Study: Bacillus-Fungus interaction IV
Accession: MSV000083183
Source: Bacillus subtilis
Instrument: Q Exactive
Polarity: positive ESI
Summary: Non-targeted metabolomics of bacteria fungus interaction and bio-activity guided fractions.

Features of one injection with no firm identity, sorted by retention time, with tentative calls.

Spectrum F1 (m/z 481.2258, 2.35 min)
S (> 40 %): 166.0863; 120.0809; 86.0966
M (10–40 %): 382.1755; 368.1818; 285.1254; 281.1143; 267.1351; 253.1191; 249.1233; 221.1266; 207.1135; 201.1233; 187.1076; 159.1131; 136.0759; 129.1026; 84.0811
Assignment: By mass alone: 159.1131 C7H15N2O2+, 136.0759 C8H10NO+, 129.1026 C6H13N2O+, 120.0809 C8H10N+, 86.0966 C5H12N+, 84.0811 C5H10N+. Often a marker: 136.0759 (tyrosine immonium), 120.0809 (phenylalanine immonium), 86.0966 (leucine or isoleucine immonium); isomers are possible.

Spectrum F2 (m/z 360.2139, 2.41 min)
S (> 40 %): 201.1235 [C9H17N2O3+]; 86.0966 [C5H12N+]
M (10–40 %): 247.1291 [C10H19N2O5+]; 229.1186 [C10H17N2O4+]; 183.1130 [C9H15N2O2+]; 132.1020 [C6H14NO2+]
W (≤ 10 %): 156.1021 [C8H14NO2+]; 141.1023 [C7H13N2O+]
Assignment: Tentatively Leu-Asp-Ile, CCC(C)C(NC(=O)C(CC(=O)O)NC(=O)C(N)CC(C)C)C(=O)O or a related isomer (C16H29N3O6, [M+H]+).
Chance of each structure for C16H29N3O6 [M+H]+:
- Ile-Asp-Ile, CCC(C)C(N)C(=O)NC(CC(=O)O)C(=O)NC(C(=O)O)C(C)CC (13%)
- Leu-Asp-Ile, CCC(C)C(NC(=O)C(CC(=O)O)NC(=O)C(N)CC(C)C)C(=O)O (8%)
- Ile-Asp-Leu, CCC(C)C(N)C(=O)NC(CC(=O)O)C(=O)NC(CC(C)C)C(=O)O (6%)
- Leu-Asp-Leu, CC(C)CC(N)C(=O)NC(CC(=O)O)C(=O)NC(CC(C)C)C(=O)O (6%)
- other (67%)

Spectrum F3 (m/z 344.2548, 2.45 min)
S (> 40 %): 185.1649 [C10H21N2O+]; 86.0965 [C5H12N+]
M (10–40 %): 213.1599 [C11H21N2O2+]
W (≤ 10 %): 231.1707 [C11H23N2O3+]
Assignment: Tentatively Val-Leu-Ile, CCC(C)C(NC(=O)C(CC(C)C)NC(=O)C(N)C(C)C)C(=O)O or a related isomer (C17H33N3O4, [M+H]+). Likely class: Polypeptides.

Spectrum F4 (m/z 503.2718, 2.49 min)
S (> 40 %): 243.1341 [C11H19N2O4+]; 215.1393 [C10H19N2O3+]; 197.1286 [C10H17N2O2+]; 102.0550 [C4H8NO2+]; 86.0966 [C5H12N+]
M (10–40 %): 261.1449 [C11H21N2O5+]; 225.1233 [C11H17N2O3+]; 132.1020 [C6H14NO2+]; 129.0659 [C5H9N2O2+]; 84.0445 [C4H6NO+]
W (≤ 10 %): 372.1776 [C16H26N3O7+]; 354.1650 [C16H24N3O6+]; 170.1177 [C9H16NO2+]; 129.1023 [C6H13N2O+]
Assignment: Tentatively CC(C)CC(N)C(=O)NC(CCC(=O)O)C(=O)NC(CCC(=O)O)C(=O)NC(CC(C)C)C(=O)O or a related isomer (C22H38N4O9, [M+H]+). Likely class: Polypeptides.
Chance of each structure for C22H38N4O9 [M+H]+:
- CC(C)CC(N)C(=O)NC(CCC(=O)O)C(=O)NC(CCC(=O)O)C(=O)NC(CC(C)C)C(=O)O (34%)
- other (66%)

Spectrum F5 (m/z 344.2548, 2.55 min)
S (> 40 %): 185.1649 [C10H21N2O+]; 86.0965 [C5H12N+]
M (10–40 %): 213.1598 [C11H21N2O2+]
W (≤ 10 %): 245.1861 [C12H25N2O3+]; 231.1705 [C11H23N2O3+]; 199.1805 [C11H23N2O+]; 132.1020 [C6H14NO2+]
Assignment: Tentatively Val-Leu-Ile, CCC(C)C(NC(=O)C(CC(C)C)NC(=O)C(N)C(C)C)C(=O)O or a related isomer (C17H33N3O4, [M+H]+). Likely class: Polypeptides.

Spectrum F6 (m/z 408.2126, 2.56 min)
S (> 40 %): 215.1393 [C10H19N2O3+]; 86.0966 [C5H12N+]
M (10–40 %): 277.1186 [C14H17N2O4+]; 243.1341 [C11H19N2O4+]; 231.1131 [C13H15N2O2+]; 166.0864 [C9H12NO2+]; 120.0809 [C8H10N+]
W (≤ 10 %): 102.0550 [C4H8NO2+]; 84.0445 [C4H6NO+]
Assignment: Tentatively Ile-Glu-Phe, CCC(C)C(N)C(=O)NC(CCC(=O)O)C(=O)NC(Cc1ccccc1)C(=O)O or a related isomer (C20H29N3O6, [M+H]+).
Chance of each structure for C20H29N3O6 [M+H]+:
- Ile-Glu-Phe, CCC(C)C(N)C(=O)NC(CCC(=O)O)C(=O)NC(Cc1ccccc1)C(=O)O (34%)
- Leu-Glu-Phe, CC(C)CC(N)C(=O)NC(CCC(=O)O)C(=O)NC(Cc1ccccc1)C(=O)O (9%)
- Glu-Ile-Phe, CCC(C)C(NC(=O)C(N)CCC(=O)O)C(=O)NC(Cc1ccccc1)C(=O)O (4%)
- other (53%)

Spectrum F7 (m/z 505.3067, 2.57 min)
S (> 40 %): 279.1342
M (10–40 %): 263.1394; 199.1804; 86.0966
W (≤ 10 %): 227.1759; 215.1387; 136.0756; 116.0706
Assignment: Formula candidates: C31H41N2O4+ (98% of fragment height). If right, neutral C31H40N2O4, [M+H]+. Under C31H41N2O4+: fragments: 279.1342 C14H19N2O4+, 263.1394 C14H19N2O3+, 227.1759 C12H23N2O2+, 215.1387 C10H19N2O3+, 199.1804 C11H23N2O+, 136.0756 C8H10NO+, 116.0706 C5H10NO2+, 86.0966 C5H12N+.

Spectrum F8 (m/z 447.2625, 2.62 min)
S (> 40 %): 263.1393
M (10–40 %): 157.1338; 86.0966
W (≤ 10 %): 185.1284
Assignment: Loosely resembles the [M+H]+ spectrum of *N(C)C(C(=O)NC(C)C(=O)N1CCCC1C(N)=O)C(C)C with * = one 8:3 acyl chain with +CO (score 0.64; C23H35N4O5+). By mass alone: 157.1338 C8H17N2O+, 86.0966 C5H12N+. Often a marker: 86.0966 (leucine or isoleucine immonium); isomers are possible.

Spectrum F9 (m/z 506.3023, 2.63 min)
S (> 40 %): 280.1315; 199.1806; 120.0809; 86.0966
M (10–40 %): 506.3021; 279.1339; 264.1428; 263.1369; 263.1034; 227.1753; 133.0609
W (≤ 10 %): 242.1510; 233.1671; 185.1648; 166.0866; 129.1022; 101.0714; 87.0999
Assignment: By mass alone: 129.1022 C6H13N2O+, 120.0809 C8H10N+, 86.0966 C5H12N+. Often a marker: 120.0809 (phenylalanine immonium), 86.0966 (leucine or isoleucine immonium); isomers are possible.

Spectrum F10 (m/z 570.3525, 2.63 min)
S (> 40 %): 231.0978 [C9H15N2O5+]
M (10–40 %): 227.1756 [C12H23N2O2+]; 199.1805 [C11H23N2O+]; 86.0966 [C5H12N+]
W (≤ 10 %): 344.1821 [C15H26N3O6+]; 259.1292 [C11H19N2O5+]
Assignment: Best ion formula, uncertain: C27H48N5O8+.

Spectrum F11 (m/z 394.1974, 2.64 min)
S (> 40 %): 235.1080 [C12H15N2O3+]; 120.0809 [C8H10N+]
M (10–40 %): 263.1030 [C13H15N2O4+]; 217.0974 [C12H13N2O2+]; 86.0966 [C5H12N+]
W (≤ 10 %): 218.0814 [C12H12NO3+]; 201.1235 [C9H17N2O3+]; 175.0867 [C10H11N2O+]; 132.1020 [C6H14NO2+]; 130.0652 [C9H8N+]
Assignment: C19H28N3O6+; most likely C19H27N3O6 as [M+H]+. No structure assigned. Likely class: Polypeptides.
Chance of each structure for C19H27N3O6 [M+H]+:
- Asp-Phe-Leu, CC(C)CC(NC(=O)C(Cc1ccccc1)NC(=O)C(N)CC(=O)O)C(=O)O (30%)
- Asp-Phe-Ile, CCC(C)C(NC(=O)C(Cc1ccccc1)NC(=O)C(N)CC(=O)O)C(=O)O (18%)
- other (52%)

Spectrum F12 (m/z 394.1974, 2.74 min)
S (> 40 %): 201.1234 [C9H17N2O3+]
M (10–40 %): 229.1188 [C10H17N2O4+]; 187.1079 [C8H15N2O3+]; 180.1021 [C10H14NO2+]; 166.0866 [C9H12NO2+]; 120.0808 [C8H10N+]; 86.0966 [C5H12N+]
W (≤ 10 %): 183.1129 [C9H15N2O2+]; 156.1023 [C8H14NO2+]; 141.1025 [C7H13N2O+]; 129.1022 [C6H13N2O+]; 88.0396 [C3H6NO2+]
Assignment: Tentatively Asp-Ile-Phe, CCC(C)C(NC(=O)C(N)CC(=O)O)C(=O)NC(Cc1ccccc1)C(=O)O or a related isomer (C19H27N3O6, [M+H]+). Likely class: Polypeptides.
Chance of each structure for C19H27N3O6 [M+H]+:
- Asp-Ile-Phe, CCC(C)C(NC(=O)C(N)CC(=O)O)C(=O)NC(Cc1ccccc1)C(=O)O (51%)
- Asp-Leu-Phe, CC(C)CC(NC(=O)C(N)CC(=O)O)C(=O)NC(Cc1ccccc1)C(=O)O (7%)
- other (42%)

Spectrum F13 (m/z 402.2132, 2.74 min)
S (> 40 %): 237.1349 [C11H17N4O2+]; 166.0614 [C7H8N3O2+]; 110.0714 [C5H8N3+]
M (10–40 %): 303.1452 [C15H19N4O3+]; 285.1349 [C15H17N4O2+]; 220.1085 [C11H14N3O2+]; 209.1398 [C10H17N4O+]; 164.1183 [C9H14N3+]; 156.0769 [C6H10N3O2+]; 86.0966 [C5H12N+]
W (≤ 10 %): 358.1745; 257.1405 [C14H17N4O+]; 185.1653 [C10H21N2O+]; 138.0661 [C6H8N3O+]; 129.1023 [C6H13N2O+]; 128.1071 [C7H14NO+]; 120.0808 [C8H10N+]; 84.0810 [C5H10N+]
Assignment: [M+H]+ of C20H27N5O4; probably CC(C)C(N)C(=O)NC(Cc1cnc[nH]1)C(=O)NC(Cc1ccccc1)C(=O)O or a near isomer. Likely class: Polypeptides.
Chance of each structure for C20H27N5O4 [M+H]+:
- CC(C)C(N)C(=O)NC(Cc1cnc[nH]1)C(=O)NC(Cc1ccccc1)C(=O)O (74%)
- other (26%)

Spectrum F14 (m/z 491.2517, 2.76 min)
S (> 40 %): 263.1398 [C14H19N2O3+]; 229.1552 [C11H21N2O3+]; 120.0809 [C8H10N+]; 104.0529; 86.0966 [C5H12N+]
M (10–40 %): 360.1556 [C18H22N3O5+]; 263.1039 [C13H15N2O4+]; 235.1076 [C12H15N2O3+]; 230.1582; 229.1184 [C10H17N2O4+]; 217.1351; 213.0879 [C9H13N2O4+]; 201.1238 [C9H17N2O3+]; 185.0923 [C8H13N2O3+]; 171.0769 [C7H11N2O3+]; 116.0707 [C5H10NO2+]
W (≤ 10 %): 279.1708 [C15H23N2O3+]; 196.0602 [C9H10NO4+]
Assignment: Tentatively CCC(C)C(NC(=O)C(N)CC(=O)O)C(=O)N1CCCC1C(=O)NC(Cc1ccccc1)C(=O)O or a related isomer (C24H34N4O7, [M+H]+). A better scan would help confirm this.
Chance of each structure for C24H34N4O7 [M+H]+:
- CCC(C)C(NC(=O)C(N)CC(=O)O)C(=O)N1CCCC1C(=O)NC(Cc1ccccc1)C(=O)O (18%)
- CC(C)C(NC(=O)C(N)CCC(=O)O)C(=O)N1CCCC1C(=O)NC(Cc1ccccc1)C(=O)O (in silico) (3%)
- CC(C)CC(NC(=O)C(N)CC(=O)O)C(=O)N1CCCC1C(=O)NC(Cc1ccccc1)C(=O)O (in silico) (3%)
- other (76%)

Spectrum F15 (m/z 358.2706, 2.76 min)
S (> 40 %): 199.1805 [C11H23N2O+]; 86.0965 [C5H12N+]
M (10–40 %): 227.1756 [C12H23N2O2+]
W (≤ 10 %): 245.1861 [C12H25N2O3+]
Assignment: C18H36N3O4+; most likely C18H35N3O4 as [M+H]+. No structure assigned.
Chance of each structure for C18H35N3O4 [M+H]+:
- Leu-leu-leu, CC(C)CC(N)C(=O)NC(CC(C)C)C(=O)NC(CC(C)C)C(=O)O (15%)
- Ile-Ile-Ile, CCC(C)C(N)C(=O)NC(C(=O)NC(C(=O)O)C(C)CC)C(C)CC (4%)
- other (81%)

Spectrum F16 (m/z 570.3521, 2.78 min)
S (> 40 %): 358.1976 [C16H28N3O6+]; 245.1136 [C10H17N2O5+]; 227.1028 [C10H15N2O4+]; 199.1079 [C9H15N2O3+]; 86.0966 [C5H12N+]
M (10–40 %): 344.1808 [C15H26N3O6+]; 342.2394 [C17H32N3O4+]; 243.1341 [C11H19N2O4+]; 229.1548 [C11H21N2O3+]; 215.1392 [C10H19N2O3+]; 213.1600 [C11H21N2O2+]; 211.1444 [C11H19N2O2+]; 197.1284 [C10H17N2O2+]; 185.1648 [C10H21N2O+]; 183.1493 [C10H19N2O+]
W (≤ 10 %): 261.1456 [C11H21N2O5+]; 199.1809 [C11H23N2O+]; 132.1021 [C6H14NO2+]
Assignment: Tentatively CC(C)CC(NC(=O)C(CC(C)C)NC(=O)C1CCCN1C(=O)C(N)C(C)C)C(=O)NC(CCC(=O)O)C(=O)O or a related isomer (C27H47N5O8, [M+H]+).

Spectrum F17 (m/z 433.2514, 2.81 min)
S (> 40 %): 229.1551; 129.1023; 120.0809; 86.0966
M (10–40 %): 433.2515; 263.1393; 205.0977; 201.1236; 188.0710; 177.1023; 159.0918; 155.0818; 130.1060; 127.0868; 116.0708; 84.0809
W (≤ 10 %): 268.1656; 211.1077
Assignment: By mass alone: 159.0918 C10H11N2+, 155.0818 C7H11N2O2+, 129.1023 C6H13N2O+, 127.0868 C6H11N2O+, 120.0809 C8H10N+, 116.0708 C5H10NO2+, 86.0966 C5H12N+, 84.0809 C5H10N+. Often a marker: 120.0809 (phenylalanine immonium), 86.0966 (leucine or isoleucine immonium), 84.0809 (lysine or pipecolate immonium); isomers are possible.

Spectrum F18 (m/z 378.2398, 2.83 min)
S (> 40 %): 185.1650 [C10H21N2O+]; 120.0809 [C8H10N+]; 86.0966 [C5H12N+]
M (10–40 %): 247.1441 [C14H19N2O2+]; 219.1495 [C13H19N2O+]; 213.1599 [C11H21N2O2+]; 166.0865 [C9H12NO2+]; 128.1070 [C7H14NO+]
W (≤ 10 %): 279.1701 [C15H23N2O3+]; 275.1757 [C16H23N2O2+]
Assignment: Tentatively Val-Leu-Phe, CC(C)CC(NC(=O)C(N)C(C)C)C(=O)NC(Cc1ccccc1)C(=O)O or a related isomer (C20H31N3O4, [M+H]+). Likely class: Polypeptides.

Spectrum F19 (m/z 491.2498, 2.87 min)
S (> 40 %): 263.1394 [C14H19N2O3+]
M (10–40 %): 201.1234 [C9H17N2O3+]; 86.0966 [C5H12N+]
W (≤ 10 %): 229.1549 [C11H21N2O3+]; 120.0807 [C8H10N+]
Assignment: Tentatively CCC(C)C(NC(=O)C(N)CC(=O)O)C(=O)N1CCCC1C(=O)NC(Cc1ccccc1)C(=O)O or a related isomer (C24H34N4O7, [M+H]+).
Chance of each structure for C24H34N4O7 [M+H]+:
- CCC(C)C(NC(=O)C(N)CC(=O)O)C(=O)N1CCCC1C(=O)NC(Cc1ccccc1)C(=O)O (22%)
- CC(C)C(NC(=O)C(N)CCC(=O)O)C(=O)N1CCCC1C(=O)NC(Cc1ccccc1)C(=O)O (in silico) (4%)
- CC(C)CC(NC(=O)C(N)CC(=O)O)C(=O)N1CCCC1C(=O)NC(Cc1ccccc1)C(=O)O (in silico) (4%)
- other (70%)

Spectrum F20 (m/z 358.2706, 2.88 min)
S (> 40 %): 199.1806 [C11H23N2O+]; 86.0966 [C5H12N+]
M (10–40 %): 227.1756 [C12H23N2O2+]
W (≤ 10 %): 245.1862 [C12H25N2O3+]
Assignment: C18H36N3O4+; most likely C18H35N3O4 as [M+H]+. No structure assigned.
Chance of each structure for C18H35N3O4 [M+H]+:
- Leu-leu-leu, CC(C)CC(N)C(=O)NC(CC(C)C)C(=O)NC(CC(C)C)C(=O)O (15%)
- Ile-Ile-Ile, CCC(C)C(N)C(=O)NC(C(=O)NC(C(=O)O)C(C)CC)C(C)CC (4%)
- other (81%)

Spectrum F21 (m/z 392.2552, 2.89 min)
S (> 40 %): 199.1806 [C11H23N2O+]; 86.0966 [C5H12N+]
M (10–40 %): 227.1756 [C12H23N2O2+]
W (≤ 10 %): 279.1704 [C15H23N2O3+]; 120.0809 [C8H10N+]
Assignment: Tentatively Leu-Leu-Phe, CC(C)CC(N)C(=O)NC(CC(C)C)C(=O)NC(Cc1ccccc1)C(=O)O or a related isomer (C21H33N3O4, [M+H]+). Likely class: Polypeptides.
Chance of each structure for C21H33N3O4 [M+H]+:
- Leu-Leu-Phe, CC(C)CC(N)C(=O)NC(CC(C)C)C(=O)NC(Cc1ccccc1)C(=O)O (21%)
- Ile-Leu-Phe, CCC(C)C(N)C(=O)NC(CC(C)C)C(=O)NC(Cc1ccccc1)C(=O)O (5%)
- Leu-Ile-Phe, CCC(C)C(NC(=O)C(N)CC(C)C)C(=O)NC(Cc1ccccc1)C(=O)O (5%)
- Ile-Ile-Phe, CCC(C)C(N)C(=O)NC(C(=O)NC(Cc1ccccc1)C(=O)O)C(C)CC (4%)
- other (65%)

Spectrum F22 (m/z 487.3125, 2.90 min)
S (> 40 %): 243.1341 [C11H19N2O4+]; 118.0686; 86.0966 [C5H12N+]
M (10–40 %): 372.2317; 259.1474 [C20H19+]; 231.1529; 229.1554 [C11H21N2O3+]; 227.1755 [C12H23N2O2+]; 215.1393 [C10H19N2O3+]; 199.1806 [C11H23N2O+]; 197.1289 [C10H17N2O2+]; 132.1020 [C6H14NO2+]; 116.0706 [C5H10NO2+]
W (≤ 10 %): 356.2191 [C17H30N3O5+]; 261.1445 [C11H21N2O5+]; 245.1864 [C12H25N2O3+]; 84.0446 [C4H6NO+]
Assignment: C23H43N4O7+; most likely C23H42N4O7 as [M+H]+. No structure assigned. A better scan would help confirm this.

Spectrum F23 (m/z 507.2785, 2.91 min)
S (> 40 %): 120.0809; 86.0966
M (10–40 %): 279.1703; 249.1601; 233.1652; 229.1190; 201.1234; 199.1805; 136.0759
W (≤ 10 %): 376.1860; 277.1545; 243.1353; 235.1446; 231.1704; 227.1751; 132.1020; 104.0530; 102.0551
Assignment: By mass alone: 136.0759 C8H10NO+, 132.1020 C6H14NO2+, 120.0809 C8H10N+, 102.0551 C4H8NO2+, 86.0966 C5H12N+. Often a marker: 136.0759 (tyrosine immonium), 120.0809 (phenylalanine immonium), 86.0966 (leucine or isoleucine immonium); isomers are possible.

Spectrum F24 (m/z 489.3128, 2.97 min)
S (> 40 %): 86.0966
M (10–40 %): 263.1413; 261.1604; 233.1654; 229.1549; 227.1759; 199.1806; 120.0810
W (≤ 10 %): 150.0593; 116.0707; 87.1000
Assignment: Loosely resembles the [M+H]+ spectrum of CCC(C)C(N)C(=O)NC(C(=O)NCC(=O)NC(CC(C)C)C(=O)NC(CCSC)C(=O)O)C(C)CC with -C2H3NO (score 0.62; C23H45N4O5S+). By mass alone: 120.0810 C8H10N+, 116.0707 C5H10NO2+, 86.0966 C5H12N+. Often a marker: 86.0966 (leucine or isoleucine immonium); isomers are possible.

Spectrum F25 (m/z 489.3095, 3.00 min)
S (> 40 %): 263.1395 [C14H19N2O3+]; 86.0966 [C5H12N+]
M (10–40 %): 229.1551 [C11H21N2O3+]; 199.1806 [C11H23N2O+]
W (≤ 10 %): 261.1601 [C15H21N2O2+]; 233.1647 [C14H21N2O+]; 227.1758 [C12H23N2O2+]; 120.0810 [C8H10N+]; 116.0706 [C5H10NO2+]
Assignment: Best ion formula, uncertain: C26H41N4O5+.
